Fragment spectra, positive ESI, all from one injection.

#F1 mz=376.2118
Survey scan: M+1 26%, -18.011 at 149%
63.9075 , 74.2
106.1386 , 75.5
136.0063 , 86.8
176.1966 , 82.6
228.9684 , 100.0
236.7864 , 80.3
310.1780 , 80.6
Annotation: Tentative composition C21H30NO5+. This ion alone may not settle the call. Some main peaks are unassigned, so the spectrum may be mixed. RT 330 s. CE 23.

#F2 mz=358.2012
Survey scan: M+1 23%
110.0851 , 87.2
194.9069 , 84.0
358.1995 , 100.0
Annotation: Tentative composition C21H28NO4+. A better scan would help confirm this. RT 325 s. CE 23.

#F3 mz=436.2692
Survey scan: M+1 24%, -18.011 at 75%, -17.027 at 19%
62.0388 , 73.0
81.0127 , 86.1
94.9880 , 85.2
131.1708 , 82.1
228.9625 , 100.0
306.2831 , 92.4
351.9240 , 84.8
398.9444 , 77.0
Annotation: Tentative composition C24H38NO6+. A better scan would help confirm this. Some main peaks are unassigned, so the spectrum may be mixed. RT 326 s. CE 23.

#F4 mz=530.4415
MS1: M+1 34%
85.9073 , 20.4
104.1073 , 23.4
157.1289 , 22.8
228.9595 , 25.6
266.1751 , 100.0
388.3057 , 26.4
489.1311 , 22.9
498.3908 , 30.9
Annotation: Ion formula C30H60NO6+; adduct and structure open. A better scan would help confirm this. Estimated probability 0.98. RT 324 s. CE 23.
Peak formulas, by exact mass: 266.1751: C15H24NO3+; 388.3057: C21H42NO5+

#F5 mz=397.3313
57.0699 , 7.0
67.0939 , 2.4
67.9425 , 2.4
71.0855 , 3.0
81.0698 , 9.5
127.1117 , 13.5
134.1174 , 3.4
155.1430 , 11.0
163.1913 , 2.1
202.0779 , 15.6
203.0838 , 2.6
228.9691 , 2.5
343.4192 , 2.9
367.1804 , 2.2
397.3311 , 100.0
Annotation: Tentative composition C24H45O4+. Estimated probability 0.83. The spectrum may be mixed. RT 329 s. CE 23.
Candidates for C24H44O4 [M+H]+, with the chance of each: CCCCC(CC)C(=O)OCC1CCC(COC(=O)C(CC)CCCC)CC1 (0.11); CCCCC(CC)C(=O)OC1C(C)(C)C(OC(=O)C(CC)CCCC)C1(C)C (0.05); bis(2-ethylhexyl) cyclohexane-1,2-dicarboxylate, CCCCC(CC)COC(=O)C1CCCCC1C(=O)OCC(CC)CCCC (0.04); something else (0.80)
Peak formulas, by exact mass: 57.0699: C4H9+; 71.0855: C5H11+; 81.0698: C6H9+; 127.1117: C8H15O+; 155.1430: C10H19O+; 397.3311: precursor

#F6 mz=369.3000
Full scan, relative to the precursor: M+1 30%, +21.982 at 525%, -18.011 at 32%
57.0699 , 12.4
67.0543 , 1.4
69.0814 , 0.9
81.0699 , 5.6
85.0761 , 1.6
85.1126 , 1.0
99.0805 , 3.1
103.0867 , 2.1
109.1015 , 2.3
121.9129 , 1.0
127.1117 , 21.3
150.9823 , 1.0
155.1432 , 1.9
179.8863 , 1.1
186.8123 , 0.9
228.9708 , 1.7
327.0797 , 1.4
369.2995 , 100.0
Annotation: Tentative composition C22H41O4+. RT 321 s. CE 23.
Peak formulas, by exact mass: 57.0699: C4H9+; 67.0543: C5H7+; 81.0699: C6H9+; 99.0805: C6H11O+; 109.1015: C8H13+; 127.1117: C8H15O+; 155.1432: C10H19O+; 369.2995: precursor

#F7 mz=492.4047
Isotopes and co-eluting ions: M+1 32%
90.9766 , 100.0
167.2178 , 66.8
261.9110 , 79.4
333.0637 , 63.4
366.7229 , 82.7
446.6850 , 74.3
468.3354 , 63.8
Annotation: Tentative composition C30H54NO4+. A better scan would help confirm this. Some main peaks are unassigned, so the spectrum may be mixed. RT 319 s. CE 23.

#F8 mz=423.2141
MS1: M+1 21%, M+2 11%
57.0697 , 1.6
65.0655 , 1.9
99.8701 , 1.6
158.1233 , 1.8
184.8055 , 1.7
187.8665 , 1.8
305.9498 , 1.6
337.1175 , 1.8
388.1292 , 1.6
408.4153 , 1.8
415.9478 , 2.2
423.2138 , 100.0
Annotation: Tentative composition C19H36O8P+. Possibly formed in the source. RT 324 s. CE 23.

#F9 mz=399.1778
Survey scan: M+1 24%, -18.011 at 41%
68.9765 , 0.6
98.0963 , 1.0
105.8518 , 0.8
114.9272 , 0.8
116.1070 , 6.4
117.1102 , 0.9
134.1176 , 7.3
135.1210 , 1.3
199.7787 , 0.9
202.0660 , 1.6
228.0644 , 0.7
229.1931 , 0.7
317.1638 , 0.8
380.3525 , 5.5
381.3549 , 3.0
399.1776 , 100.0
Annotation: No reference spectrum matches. No formula scored well. RT 320 s. CE 23.

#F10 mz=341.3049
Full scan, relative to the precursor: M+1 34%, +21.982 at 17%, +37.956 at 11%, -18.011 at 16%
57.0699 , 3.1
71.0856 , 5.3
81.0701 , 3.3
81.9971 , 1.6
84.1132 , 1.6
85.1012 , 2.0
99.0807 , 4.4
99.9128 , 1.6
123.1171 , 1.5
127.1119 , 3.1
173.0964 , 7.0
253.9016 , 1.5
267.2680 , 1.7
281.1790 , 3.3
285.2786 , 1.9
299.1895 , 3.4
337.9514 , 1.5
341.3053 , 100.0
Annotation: Ion formula C21H41O3+; adduct and structure open. Estimated probability 0.94. RT 320 s. CE 23.
Peak formulas, by exact mass: 57.0699: C4H9+; 71.0856: C5H11+; 81.0701: C6H9+; 85.1012: C6H13+; 99.0807: C6H11O+; 123.1171: C9H15+; 127.1119: C8H15O+; 267.2680: C18H35O+ (C3H6O2 lost); 285.2786: C18H37O2+ (C3H4O lost); 341.3053: precursor

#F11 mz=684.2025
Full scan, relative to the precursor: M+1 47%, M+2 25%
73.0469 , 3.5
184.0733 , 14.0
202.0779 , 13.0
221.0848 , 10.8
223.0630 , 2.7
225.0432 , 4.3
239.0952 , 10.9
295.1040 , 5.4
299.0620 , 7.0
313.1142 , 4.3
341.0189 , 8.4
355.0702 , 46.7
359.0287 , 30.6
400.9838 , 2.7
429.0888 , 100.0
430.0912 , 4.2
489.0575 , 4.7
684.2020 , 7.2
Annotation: Likely siloxane background ion. Estimated probability 0.95. RT 327 s. CE 23.

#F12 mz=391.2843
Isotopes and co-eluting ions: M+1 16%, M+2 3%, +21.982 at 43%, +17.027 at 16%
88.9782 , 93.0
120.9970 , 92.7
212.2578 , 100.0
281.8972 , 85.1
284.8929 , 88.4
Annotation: Tentative composition C24H39O4+. A better scan would help confirm this. Some main peaks are unassigned, so the spectrum may be mixed. RT 322 s. CE 23.

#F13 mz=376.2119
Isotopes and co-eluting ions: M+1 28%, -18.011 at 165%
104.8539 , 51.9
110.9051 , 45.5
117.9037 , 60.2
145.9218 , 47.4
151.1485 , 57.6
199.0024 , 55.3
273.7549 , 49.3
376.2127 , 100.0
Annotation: Tentative composition C21H30NO5+. This ion alone may not settle the call. RT 320 s. CE 23.

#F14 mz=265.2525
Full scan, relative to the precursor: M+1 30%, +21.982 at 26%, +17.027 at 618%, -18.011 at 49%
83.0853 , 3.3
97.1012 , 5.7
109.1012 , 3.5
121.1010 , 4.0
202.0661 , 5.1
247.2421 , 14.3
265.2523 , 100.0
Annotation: A weak lead: FA 18:1, C18H34O2, [M+H-H2O]+. Estimated probability 0.65. RT 322 s. CE 23.
Peak formulas, by exact mass: 83.0853: C6H11+; 97.1012: C7H13+; 109.1012: C8H13+; 121.1010: C9H13+; 247.2421: C18H31+ (H2O lost); 265.2523: precursor

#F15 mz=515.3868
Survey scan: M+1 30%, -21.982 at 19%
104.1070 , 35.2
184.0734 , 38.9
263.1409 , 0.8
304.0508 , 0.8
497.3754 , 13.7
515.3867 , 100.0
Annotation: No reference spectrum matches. No formula scored well. Losses from the precursor: H2O to 497.3754. RT 325 s. CE 23.

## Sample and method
Organism or sample type: Homo sapiens
Acquired on: Thermo Orbitrap Exploris 240
Material: cultured fibroblast cells
Time: 72 hours post infection
Treatment: HCMV infection (TB40/E-GFP)
Strain: HFF-hTERT fibroblasts
This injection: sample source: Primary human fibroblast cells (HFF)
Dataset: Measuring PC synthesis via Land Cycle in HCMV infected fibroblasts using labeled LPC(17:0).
